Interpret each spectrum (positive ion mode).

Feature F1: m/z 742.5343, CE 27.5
310.2838  9; 309.2794  37 <C20H37O2+>; 184.0741  100 <C5H15NO4P+>; 162.9564  26; 133.0866  16; 91.9546  7; 91.9493  10; 89.0601  26; 87.0441  7 <C4H7O2+>; 86.0966  16 <C5H12N+>
Call: C41H77NO8P+; most likely C41H76NO8P as [M+H]+. No structure assigned. A better scan would help confirm this. Confidence 0.74. The spectrum may be mixed. RT = 439 s

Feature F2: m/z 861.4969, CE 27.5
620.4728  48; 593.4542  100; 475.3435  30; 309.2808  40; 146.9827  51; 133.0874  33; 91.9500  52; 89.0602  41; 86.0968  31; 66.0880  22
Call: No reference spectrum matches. No formula scored well. Low-mass fragments fit 89.0602 C4H9O2+, 86.0968 C5H12N+. RT = 441 s

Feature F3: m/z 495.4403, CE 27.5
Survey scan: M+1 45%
495.4383  59 <C31H59O4+ precursor>; 455.0660  23; 344.9922  26; 183.1758  27 <C12H23O+>; 109.1016  55 <C8H13+>; 95.0860  57 <C7H11+>; 85.1015  67 <C6H13+>; 81.0701  40 <C6H9+>; 71.0859  78 <C5H11+>; 57.0704  100 <C4H9+>
Call: Tentative composition C31H59O4+. RT = 441 s

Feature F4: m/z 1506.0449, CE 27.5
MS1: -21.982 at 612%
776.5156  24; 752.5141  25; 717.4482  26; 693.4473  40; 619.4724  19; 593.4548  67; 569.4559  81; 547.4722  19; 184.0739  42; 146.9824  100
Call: Tentative composition C82H152N2NaO16P2+. Another ion of the same compound would help confirm this. Much of the strong signal is not assigned to this ion. RT = 447 s

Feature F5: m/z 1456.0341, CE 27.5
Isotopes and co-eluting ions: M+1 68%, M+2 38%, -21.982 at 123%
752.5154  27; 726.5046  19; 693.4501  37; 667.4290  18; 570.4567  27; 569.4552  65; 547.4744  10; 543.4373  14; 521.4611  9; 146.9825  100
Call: Tentative composition C80H149N2O16P2+. Another ion of the same compound would help confirm this. Much of the strong signal is not assigned to this ion. RT = 447 s

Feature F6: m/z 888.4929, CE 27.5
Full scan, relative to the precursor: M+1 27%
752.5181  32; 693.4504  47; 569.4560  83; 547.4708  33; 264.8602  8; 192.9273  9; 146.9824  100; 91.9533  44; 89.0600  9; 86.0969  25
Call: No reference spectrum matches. No formula scored well. Low-mass fragments fit 89.0600 C4H9O2+, 86.0969 C5H12N+. RT = 448 s

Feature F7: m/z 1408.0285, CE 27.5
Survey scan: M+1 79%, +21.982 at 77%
1175.4557  3; 730.5432  4; 470.0004  3; 445.6568  3; 443.7623  3; 360.9529  3; 338.0332  3; 184.0741  100 <C5H15NO4P+>; 146.9825  5; 109.0023  3
Call: Likely the lipid PC 30:1 (C38H74NO8P, [2M+H]+). Another ion of the same compound would help confirm this. Confidence 0.79. RT = 448 s

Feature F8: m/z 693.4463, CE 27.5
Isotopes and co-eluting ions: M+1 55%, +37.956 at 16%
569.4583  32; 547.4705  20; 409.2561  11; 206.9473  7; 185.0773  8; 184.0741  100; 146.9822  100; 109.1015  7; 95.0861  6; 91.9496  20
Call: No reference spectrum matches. No formula scored well. Low-mass fragments fit 109.1015 C8H13+, 95.0861 C7H11+. RT = 450 s

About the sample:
Organism: Mus musculus
Instrument: Thermo Q Exactive Orbitrap
Medium: linoleic acid-enriched diet
Material: blood plasma
Treatment: vehicle
Run details: sample source: Plasma; diet: LA
Study: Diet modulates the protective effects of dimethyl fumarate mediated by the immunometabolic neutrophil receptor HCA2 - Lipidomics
